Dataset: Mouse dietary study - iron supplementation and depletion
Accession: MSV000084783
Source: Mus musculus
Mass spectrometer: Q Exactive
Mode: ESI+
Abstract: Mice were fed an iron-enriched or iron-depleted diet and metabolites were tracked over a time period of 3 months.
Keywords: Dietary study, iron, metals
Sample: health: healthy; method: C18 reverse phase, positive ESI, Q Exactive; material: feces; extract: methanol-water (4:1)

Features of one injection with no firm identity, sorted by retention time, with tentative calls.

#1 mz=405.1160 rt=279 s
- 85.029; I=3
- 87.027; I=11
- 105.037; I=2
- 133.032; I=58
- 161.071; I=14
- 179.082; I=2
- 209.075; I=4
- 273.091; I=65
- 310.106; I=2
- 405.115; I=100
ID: Tentative composition C18H22NaO9+. Another ion of the same compound would help confirm this.

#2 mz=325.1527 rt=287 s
- 146.058; I=18 [C7H9NNaO+ loss of C10H13NO2]
- 184.073; I=4 [C10H11NNaO+ loss of C7H11NO2]
- 202.084; I=100 [C10H13NNaO2+ loss of C7H9NO]
- 256.905; I=1
- 281.163; I=3
- 325.153; I=13 [C17H22N2NaO3+ (precursor)]
ID: C17H22N2NaO3+; most likely C17H22N2O3 as [M+Na]+. No structure assigned.

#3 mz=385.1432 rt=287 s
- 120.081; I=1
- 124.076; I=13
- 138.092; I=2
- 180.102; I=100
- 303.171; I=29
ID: Tentative formulas, best first: C17H25N2O6S+ (100% of fragment height). If right, neutral C17H24N2O6S, [M+H]+. If C17H25N2O6S+: main product ions: 303.171 C17H23N2O3+, 180.102 C10H14NO2+, 124.076 C7H10NO+.

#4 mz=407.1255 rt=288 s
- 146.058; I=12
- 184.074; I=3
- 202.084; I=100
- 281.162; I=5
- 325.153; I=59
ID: Tentative formulas, best first: C17H24N2NaO6S+ (100% of fragment height).

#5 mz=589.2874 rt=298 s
- 84.045; I=2
- 116.071; I=12 [C5H10NO2+]
- 209.092; I=2
- 218.118; I=51 [C13H16NO2+]
- 227.103; I=24 [C10H15N2O4+]
- 246.113; I=100 [C14H16NO3+]
- 345.181; I=22 [C19H25N2O4+]
- 371.129; I=2
- 474.222; I=3
- 589.293; I=2 [C29H41N4O9+ (precursor)]
ID: Tentative composition C29H41N4O9+.

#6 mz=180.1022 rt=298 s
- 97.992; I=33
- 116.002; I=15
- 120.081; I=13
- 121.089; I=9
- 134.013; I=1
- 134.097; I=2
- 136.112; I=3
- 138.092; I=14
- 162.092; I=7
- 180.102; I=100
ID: Tentative composition C10H14NO2+.

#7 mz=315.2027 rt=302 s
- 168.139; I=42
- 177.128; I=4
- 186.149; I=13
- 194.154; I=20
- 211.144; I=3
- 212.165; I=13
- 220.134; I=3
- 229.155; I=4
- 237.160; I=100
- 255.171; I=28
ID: Tentative formulas, best first: C14H27N4O4+ (98% of fragment height). If right, neutral C14H26N4O4, [M+H]+. If C14H27N4O4+: fragments: 255.171 C13H23N2O3+, 237.160 C13H21N2O2+, 229.155 C11H21N2O3+, 212.165 C12H22NO2+, 194.154 C12H20NO+, 186.149 C10H20NO2+, 177.128 C12H17O+, 168.139 C10H18NO+.

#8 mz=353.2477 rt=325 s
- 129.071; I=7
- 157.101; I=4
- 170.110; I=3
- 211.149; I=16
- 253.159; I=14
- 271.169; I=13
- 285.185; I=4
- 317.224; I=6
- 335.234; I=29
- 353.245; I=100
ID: Precursor loses C5H8 to 285.185. By mass alone: 157.101 C12H13+, 129.071 C10H9+.
